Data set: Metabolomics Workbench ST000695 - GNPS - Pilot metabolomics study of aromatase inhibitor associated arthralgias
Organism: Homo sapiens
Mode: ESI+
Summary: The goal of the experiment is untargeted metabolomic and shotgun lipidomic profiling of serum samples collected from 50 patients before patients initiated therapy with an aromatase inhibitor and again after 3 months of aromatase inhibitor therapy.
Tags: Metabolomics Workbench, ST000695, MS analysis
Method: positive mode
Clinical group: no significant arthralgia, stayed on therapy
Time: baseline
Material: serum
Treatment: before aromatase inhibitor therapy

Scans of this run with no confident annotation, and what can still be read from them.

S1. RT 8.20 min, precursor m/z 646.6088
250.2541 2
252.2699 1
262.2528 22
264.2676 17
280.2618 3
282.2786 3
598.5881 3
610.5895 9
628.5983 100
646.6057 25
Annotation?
Fragments: 610.5895 C42H76NO+, 264.2676 C18H34N+, 262.2528 C18H32N+. Composition C42H80NO3+; not identified further.

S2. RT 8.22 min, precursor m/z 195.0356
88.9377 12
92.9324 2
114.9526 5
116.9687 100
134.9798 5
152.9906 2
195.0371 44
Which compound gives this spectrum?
Likely inorganic or metal-containing ion. Estimated probability 0.80.

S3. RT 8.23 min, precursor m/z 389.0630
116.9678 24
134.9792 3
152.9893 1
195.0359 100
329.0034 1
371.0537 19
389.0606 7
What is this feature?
The ion at 195.0359 would be the monomer if this is a proton-bound dimer. Neutral losses: H2O to 371.0537.

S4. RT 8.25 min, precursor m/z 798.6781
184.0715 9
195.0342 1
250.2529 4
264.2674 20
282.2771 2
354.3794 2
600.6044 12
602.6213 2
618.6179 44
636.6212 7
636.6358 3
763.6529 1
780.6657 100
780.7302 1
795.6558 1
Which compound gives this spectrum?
Peaks explained: 618.6179 C41H80NO2+, 600.6044 C41H78NO+, 264.2674 C18H34N+. Composition C47H92NO8+; not identified further.

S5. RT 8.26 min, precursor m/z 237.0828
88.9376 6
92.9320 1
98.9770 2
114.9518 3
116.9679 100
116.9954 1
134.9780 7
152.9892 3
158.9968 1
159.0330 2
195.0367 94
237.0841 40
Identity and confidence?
Probably not a sample metabolite as such: calcium adduct ion, CaC8H21O3S+. Estimated probability 0.93.

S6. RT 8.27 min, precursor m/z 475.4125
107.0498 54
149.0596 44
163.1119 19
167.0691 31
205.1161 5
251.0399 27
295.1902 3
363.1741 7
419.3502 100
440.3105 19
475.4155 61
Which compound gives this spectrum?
Main product ions: 419.3502 C27H47O3+, 107.0498 C7H7O+. [M+H]+ of C31H54O3; a weak lead is octadecyl 3-(3-tert-butyl-4-hydroxyphenyl)propanoate, CCCCCCCCCCCCCCCCCCOC(=O)CCc1ccc(O)c(C(C)(C)C)c1 or something close to it. Likely class: Fatty Acyls. Estimated probability 0.57.
Candidates for C31H54O3 [M+H]+, with the chance of each: octadecyl 3-(3-tert-butyl-4-hydroxyphenyl)propanoate, CCCCCCCCCCCCCCCCCCOC(=O)CCc1ccc(O)c(C(C)(C)C)c1, p=0.57; tetradecyl 3-(3,5-ditert-butyl-4-hydroxyphenyl)propanoate, CCCCCCCCCCCCCCOC(=O)CCc1cc(C(C)(C)C)c(O)c(C(C)(C)C)c1, p=0.06; octadecan-2-yl 3-(3-tert-butyl-4-hydroxyphenyl)propanoate, CCCCCCCCCCCCCCCCC(C)OC(=O)CCc1ccc(O)c(C(C)(C)C)c1, p=0.04; octadecyl 3-(2-tert-butyl-4-hydroxyphenyl)propanoate, CCCCCCCCCCCCCCCCCCOC(=O)CCc1ccc(O)cc1C(C)(C)C, p=0.04; something else, p=0.29

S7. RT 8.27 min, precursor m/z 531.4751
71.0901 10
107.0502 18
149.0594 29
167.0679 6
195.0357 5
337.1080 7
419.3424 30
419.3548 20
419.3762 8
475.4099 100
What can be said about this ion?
Composition C35H63O3+; not identified further. This ion alone may not settle the call.

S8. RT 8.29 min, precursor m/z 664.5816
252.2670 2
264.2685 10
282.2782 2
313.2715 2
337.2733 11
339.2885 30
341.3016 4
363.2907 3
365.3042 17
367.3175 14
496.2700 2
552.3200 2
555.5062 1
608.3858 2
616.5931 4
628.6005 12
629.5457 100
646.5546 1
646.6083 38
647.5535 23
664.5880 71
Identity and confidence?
Composition C41H78NO5+; not identified further. A better scan would help confirm this.

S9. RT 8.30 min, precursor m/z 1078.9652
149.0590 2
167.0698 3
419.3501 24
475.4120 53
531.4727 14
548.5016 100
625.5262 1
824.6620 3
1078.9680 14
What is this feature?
Ion formula probably C70H128NO6+. This ion alone may not settle the call. Some main peaks are unassigned, so the spectrum may be mixed.

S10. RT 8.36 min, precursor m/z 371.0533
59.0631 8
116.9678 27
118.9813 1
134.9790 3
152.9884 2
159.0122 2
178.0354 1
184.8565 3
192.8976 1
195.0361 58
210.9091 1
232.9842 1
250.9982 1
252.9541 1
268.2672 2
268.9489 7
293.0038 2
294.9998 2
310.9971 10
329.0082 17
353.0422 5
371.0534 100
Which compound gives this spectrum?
Likely metal adduct ion. Estimated probability 0.78.

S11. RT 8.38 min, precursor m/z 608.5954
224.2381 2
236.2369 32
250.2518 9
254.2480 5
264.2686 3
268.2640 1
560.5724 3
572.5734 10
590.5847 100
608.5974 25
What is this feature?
Peaks explained: 590.5847 C39H76NO2+, 572.5734 C39H74NO+, 250.2518 C17H32N+, 236.2369 C16H30N+. Tentatively the lipid Cer 39:1;O2 (C39H77NO3, [M+H]+). Estimated probability 0.62.

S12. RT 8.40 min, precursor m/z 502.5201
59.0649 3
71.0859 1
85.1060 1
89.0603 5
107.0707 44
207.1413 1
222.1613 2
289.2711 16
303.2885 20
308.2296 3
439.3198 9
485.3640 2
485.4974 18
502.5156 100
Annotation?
Ion formula probably C31H68NO3+. A better scan would help confirm this. Estimated probability 0.67.

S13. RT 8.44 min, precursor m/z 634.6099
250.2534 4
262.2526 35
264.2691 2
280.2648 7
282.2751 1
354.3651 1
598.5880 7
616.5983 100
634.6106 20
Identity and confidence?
Composition C41H80NO3+; not identified further. A better scan would help confirm this.

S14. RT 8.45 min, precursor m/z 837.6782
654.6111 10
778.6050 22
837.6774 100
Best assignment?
Likely the lipid SM 42:1;O2 (C47H95N2O6P, [M+Na]+). Estimated probability 0.86.

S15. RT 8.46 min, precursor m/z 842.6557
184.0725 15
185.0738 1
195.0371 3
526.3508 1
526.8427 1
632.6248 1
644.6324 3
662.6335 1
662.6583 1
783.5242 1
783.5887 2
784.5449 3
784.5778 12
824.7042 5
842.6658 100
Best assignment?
[M+H]+ of PC 40:2, C48H92NO8P.

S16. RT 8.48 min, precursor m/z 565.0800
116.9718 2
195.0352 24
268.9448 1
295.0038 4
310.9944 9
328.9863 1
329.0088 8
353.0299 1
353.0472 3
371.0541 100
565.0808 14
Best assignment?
Unassigned.

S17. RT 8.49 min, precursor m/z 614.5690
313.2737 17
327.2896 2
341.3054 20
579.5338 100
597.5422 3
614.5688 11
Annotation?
Likely formula C37H72O5 ([M+NH4]+, ion C37H76NO5+). Estimated probability 0.90.

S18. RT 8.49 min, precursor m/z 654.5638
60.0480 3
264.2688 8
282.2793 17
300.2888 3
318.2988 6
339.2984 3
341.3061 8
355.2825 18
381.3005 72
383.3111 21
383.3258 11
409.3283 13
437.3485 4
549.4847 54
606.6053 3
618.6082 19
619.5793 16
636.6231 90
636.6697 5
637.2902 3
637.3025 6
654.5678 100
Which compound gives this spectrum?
Fragment formulas: 549.4847 C35H65O4+, 381.3005 C23H41O4+, 355.2825 C21H39O4+, 282.2793 C18H36NO+. Ion formula probably C39H76NO6+.

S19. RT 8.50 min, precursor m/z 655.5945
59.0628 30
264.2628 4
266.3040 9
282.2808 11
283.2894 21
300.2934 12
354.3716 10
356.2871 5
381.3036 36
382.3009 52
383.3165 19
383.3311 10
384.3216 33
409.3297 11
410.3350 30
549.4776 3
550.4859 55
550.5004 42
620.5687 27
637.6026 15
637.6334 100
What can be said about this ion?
Composition C39H79N2O5+; not identified further. This ion alone may not settle the call.

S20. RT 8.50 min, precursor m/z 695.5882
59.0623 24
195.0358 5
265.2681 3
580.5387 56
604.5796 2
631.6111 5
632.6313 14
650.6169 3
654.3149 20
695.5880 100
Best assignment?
Ion formula probably C41H79N2O6+. This ion alone may not settle the call.

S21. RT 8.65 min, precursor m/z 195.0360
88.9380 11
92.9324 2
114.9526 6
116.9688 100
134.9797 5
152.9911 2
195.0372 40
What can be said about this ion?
Likely inorganic or metal-containing ion. Estimated probability 0.80.

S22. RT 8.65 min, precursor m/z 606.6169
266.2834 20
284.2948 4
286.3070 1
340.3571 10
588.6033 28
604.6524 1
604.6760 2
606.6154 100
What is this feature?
Composition C40H80NO2+; not identified further. Estimated probability 1.00.
Candidates for C40H79NO2 [M+H]+, with the chance of each: N-[(E,2S,3R)-3-hydroxyoctadec-4-en-2-yl]docosanamide, CCCCCCCCCCCCCC=CC(O)C(C)NC(=O)CCCCCCCCCCCCCCCCCCCCC, p=0.43; CCCCCCCCCCCCCC=CC(O)CCNC(=O)CCCCCCCCCCCCCCCCCCCCC (in silico), p=0.03; CCCCCCCCCCCCCC=CCC(CO)NC(=O)CCCCCCCCCCCCCCCCCCCCC (in silico), p=0.03; something else, p=0.51
